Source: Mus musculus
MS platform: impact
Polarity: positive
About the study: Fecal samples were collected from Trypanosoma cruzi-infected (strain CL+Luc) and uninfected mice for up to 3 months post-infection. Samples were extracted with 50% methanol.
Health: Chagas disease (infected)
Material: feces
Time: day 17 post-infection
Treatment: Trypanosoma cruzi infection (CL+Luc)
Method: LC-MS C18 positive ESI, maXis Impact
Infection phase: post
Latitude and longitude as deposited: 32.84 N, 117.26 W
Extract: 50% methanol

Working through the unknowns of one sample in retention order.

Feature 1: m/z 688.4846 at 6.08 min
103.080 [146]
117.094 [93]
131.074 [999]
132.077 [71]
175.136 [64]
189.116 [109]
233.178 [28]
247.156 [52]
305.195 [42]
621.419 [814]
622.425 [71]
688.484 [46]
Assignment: Ion formula C33H70NO13+; adduct and structure open. A better scan would help confirm this. Confidence 0.90.
Assigned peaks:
- 688.484 = precursor
- 305.195 = C22H25O+
- 247.156 = C12H23O5+
- 189.116 = C12H15NO+•

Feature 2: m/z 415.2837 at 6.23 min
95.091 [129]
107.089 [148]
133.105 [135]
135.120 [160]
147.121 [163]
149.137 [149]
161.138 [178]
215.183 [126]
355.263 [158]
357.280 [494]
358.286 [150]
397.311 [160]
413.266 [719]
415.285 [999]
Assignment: Ion formula C24H40NaO4+; adduct and structure open. A better scan would help confirm this.

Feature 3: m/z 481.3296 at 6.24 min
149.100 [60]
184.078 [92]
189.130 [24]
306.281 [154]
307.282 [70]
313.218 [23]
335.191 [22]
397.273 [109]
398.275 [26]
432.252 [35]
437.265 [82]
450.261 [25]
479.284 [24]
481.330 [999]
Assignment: No confident formula. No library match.

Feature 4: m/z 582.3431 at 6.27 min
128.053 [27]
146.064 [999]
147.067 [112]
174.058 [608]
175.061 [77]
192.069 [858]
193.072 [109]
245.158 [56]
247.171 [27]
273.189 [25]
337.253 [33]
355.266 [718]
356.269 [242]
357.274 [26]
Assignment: Ion formula C34H48NO7+; adduct and structure open. A better scan would help confirm this. Some main peaks are unassigned, so the spectrum may be mixed.

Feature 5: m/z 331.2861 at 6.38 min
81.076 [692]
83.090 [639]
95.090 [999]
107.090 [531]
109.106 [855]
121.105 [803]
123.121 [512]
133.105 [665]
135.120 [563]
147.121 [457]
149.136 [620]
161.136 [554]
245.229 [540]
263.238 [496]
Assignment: Ion C19H39O4+, likely [M+H]+ of C19H38O4; structure open. Some main peaks are unassigned, so the spectrum may be mixed.

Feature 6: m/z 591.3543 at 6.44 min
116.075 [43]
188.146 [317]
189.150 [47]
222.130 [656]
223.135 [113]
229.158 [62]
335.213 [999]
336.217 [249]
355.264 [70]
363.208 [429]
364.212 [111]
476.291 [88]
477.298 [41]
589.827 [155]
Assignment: Best ion formula, uncertain: C34H47N4O5+. Confidence 0.63.
Assigned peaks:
- 477.298 = C33H37N2O+ loss of CH10N2O4
- 355.264 = C19H35N2O4+
- 229.158 = C11H21N2O3+
- 222.130 = C16H16N+
- 188.146 = C13H18N+

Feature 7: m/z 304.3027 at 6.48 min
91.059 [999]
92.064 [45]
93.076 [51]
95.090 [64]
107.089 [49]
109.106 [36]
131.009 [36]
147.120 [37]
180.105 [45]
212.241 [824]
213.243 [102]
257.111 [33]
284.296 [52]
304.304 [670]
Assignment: Ion formula C21H38N+; adduct and structure open. A better scan would help confirm this.

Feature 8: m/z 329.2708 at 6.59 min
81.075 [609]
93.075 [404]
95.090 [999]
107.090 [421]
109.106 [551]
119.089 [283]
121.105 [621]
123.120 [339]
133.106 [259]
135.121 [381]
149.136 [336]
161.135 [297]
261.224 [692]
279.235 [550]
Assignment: Ion formula C19H37O4+; adduct and structure open. Some main peaks are unassigned, so the spectrum may be mixed.

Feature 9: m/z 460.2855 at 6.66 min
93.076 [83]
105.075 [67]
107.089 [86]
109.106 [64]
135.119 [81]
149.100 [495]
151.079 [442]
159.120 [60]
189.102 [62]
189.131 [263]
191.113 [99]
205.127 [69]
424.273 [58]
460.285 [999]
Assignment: No confident formula. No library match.

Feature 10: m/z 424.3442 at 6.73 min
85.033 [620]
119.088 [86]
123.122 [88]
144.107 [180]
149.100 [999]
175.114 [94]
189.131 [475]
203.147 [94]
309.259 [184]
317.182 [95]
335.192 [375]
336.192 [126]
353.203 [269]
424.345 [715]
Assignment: Best ion formula, uncertain: C25H46NO4+. A better scan would help confirm this. Some main peaks are unassigned, so the spectrum may be mixed.

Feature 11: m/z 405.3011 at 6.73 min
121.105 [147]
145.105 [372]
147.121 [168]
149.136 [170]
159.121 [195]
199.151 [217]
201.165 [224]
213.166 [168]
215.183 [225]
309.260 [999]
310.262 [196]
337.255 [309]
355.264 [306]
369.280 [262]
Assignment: Ion formula C25H41O4+; adduct and structure open. A better scan would help confirm this.

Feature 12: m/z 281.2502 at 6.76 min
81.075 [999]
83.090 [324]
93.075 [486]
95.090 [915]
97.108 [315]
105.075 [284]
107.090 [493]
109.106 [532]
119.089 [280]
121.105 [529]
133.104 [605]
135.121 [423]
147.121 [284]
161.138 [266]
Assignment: Ion formula C18H33O2+; adduct and structure open. Some main peaks are unassigned, so the spectrum may be mixed.

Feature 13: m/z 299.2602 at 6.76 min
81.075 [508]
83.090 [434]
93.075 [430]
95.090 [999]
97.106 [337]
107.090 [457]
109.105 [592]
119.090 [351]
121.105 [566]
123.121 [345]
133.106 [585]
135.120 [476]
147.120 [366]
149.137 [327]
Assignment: Ion formula C18H35O3+; adduct and structure open. A better scan would help confirm this. Some main peaks are unassigned, so the spectrum may be mixed.

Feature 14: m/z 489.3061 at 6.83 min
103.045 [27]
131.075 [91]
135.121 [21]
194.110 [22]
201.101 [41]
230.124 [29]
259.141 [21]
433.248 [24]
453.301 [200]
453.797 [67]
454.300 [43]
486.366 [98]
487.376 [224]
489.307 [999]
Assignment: Precursor loses C4H8 to 433.248. No confident formula. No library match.

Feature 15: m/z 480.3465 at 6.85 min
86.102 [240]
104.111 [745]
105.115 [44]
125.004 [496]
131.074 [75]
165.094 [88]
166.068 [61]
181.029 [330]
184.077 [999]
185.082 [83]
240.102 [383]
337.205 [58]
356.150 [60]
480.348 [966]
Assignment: Ion C24H51NO6P+, likely [M+H]+ of C24H50NO6P; structure open.

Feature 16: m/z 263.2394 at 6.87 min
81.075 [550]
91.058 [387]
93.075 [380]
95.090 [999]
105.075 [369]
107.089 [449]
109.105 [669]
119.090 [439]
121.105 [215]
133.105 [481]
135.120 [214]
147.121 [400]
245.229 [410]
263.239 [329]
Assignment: Best ion formula, uncertain: C18H31O+. A better scan would help confirm this. Some main peaks are unassigned, so the spectrum may be mixed.

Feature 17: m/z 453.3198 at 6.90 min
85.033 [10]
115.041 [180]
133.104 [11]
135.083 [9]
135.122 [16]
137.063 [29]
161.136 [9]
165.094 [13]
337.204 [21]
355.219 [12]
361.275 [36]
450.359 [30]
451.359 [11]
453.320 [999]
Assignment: No confident formula. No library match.

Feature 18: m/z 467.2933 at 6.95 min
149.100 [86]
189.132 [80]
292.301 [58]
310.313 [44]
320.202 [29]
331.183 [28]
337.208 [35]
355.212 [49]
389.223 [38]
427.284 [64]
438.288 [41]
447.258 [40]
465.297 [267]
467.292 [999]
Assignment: No confident formula. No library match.

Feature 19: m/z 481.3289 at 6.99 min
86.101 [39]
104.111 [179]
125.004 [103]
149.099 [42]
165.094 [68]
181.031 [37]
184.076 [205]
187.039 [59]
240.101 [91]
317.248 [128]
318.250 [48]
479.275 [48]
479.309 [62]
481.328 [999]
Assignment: No confident formula. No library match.

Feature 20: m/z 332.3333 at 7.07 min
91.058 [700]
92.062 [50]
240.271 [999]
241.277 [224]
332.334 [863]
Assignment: [M]+ of C23H42N; probably Benzyl-dimethyl-tetradecylammonium, CCCCCCCCCCCCCC[N+](C)(C)Cc1ccccc1 or a near isomer. A better scan would help confirm this. Confidence 0.89.
Assigned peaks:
- 332.334 = precursor
- 240.271 = C16H34N+ loss of C7H8
Candidates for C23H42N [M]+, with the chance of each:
- 0.89 Benzyl-dimethyl-tetradecylammonium, CCCCCCCCCCCCCC[N+](C)(C)Cc1ccccc1
- 0.11 other

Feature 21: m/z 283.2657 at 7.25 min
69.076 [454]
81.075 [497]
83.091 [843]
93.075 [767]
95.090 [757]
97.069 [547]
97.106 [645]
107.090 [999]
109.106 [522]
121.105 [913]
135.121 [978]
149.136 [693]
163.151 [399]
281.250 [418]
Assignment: Ion formula C18H35O2+; adduct and structure open. A better scan would help confirm this. Some main peaks are unassigned, so the spectrum may be mixed.

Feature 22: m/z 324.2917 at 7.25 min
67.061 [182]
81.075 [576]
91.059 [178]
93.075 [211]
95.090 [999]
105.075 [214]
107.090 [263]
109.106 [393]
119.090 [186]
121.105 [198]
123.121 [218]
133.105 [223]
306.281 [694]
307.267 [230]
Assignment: Ion formula C20H38NO2+; adduct and structure open. A better scan would help confirm this. Some main peaks are unassigned, so the spectrum may be mixed.

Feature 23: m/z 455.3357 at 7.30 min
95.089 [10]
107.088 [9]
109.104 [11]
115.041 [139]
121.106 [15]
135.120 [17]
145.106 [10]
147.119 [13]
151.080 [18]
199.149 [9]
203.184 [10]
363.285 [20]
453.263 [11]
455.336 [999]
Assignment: No confident formula. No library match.

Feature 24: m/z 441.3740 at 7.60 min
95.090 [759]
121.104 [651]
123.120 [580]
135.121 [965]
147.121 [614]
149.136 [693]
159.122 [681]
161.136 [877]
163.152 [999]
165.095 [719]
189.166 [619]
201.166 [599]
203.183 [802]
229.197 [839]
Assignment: Ion formula C30H49O2+; adduct and structure open. A better scan would help confirm this. Some main peaks are unassigned, so the spectrum may be mixed.

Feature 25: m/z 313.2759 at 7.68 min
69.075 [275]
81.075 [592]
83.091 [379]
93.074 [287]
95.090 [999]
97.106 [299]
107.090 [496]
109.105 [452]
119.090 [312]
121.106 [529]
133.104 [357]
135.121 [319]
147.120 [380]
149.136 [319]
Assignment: Best ion formula, uncertain: C19H37O3+. A better scan would help confirm this. Some main peaks are unassigned, so the spectrum may be mixed.

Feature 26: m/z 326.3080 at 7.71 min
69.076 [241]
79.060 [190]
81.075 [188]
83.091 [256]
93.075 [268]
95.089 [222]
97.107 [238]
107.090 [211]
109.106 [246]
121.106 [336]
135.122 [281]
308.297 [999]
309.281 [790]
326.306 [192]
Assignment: Best ion formula, uncertain: C20H40NO2+.

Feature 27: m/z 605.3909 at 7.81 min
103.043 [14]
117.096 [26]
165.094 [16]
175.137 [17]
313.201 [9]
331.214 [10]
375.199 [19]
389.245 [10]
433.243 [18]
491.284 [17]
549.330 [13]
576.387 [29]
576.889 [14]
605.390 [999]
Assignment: Precursor loses C4H8 to 549.330. No confident formula. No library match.

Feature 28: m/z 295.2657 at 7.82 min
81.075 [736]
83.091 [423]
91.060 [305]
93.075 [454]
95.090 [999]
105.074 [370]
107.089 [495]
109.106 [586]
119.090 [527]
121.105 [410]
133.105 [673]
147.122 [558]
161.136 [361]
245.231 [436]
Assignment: Best ion formula, uncertain: C19H35O2+. Some main peaks are unassigned, so the spectrum may be mixed.

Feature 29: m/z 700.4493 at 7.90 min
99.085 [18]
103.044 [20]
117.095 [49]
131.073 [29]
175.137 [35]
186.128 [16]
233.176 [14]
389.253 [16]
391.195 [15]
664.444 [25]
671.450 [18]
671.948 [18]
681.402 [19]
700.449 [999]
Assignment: No confident formula. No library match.
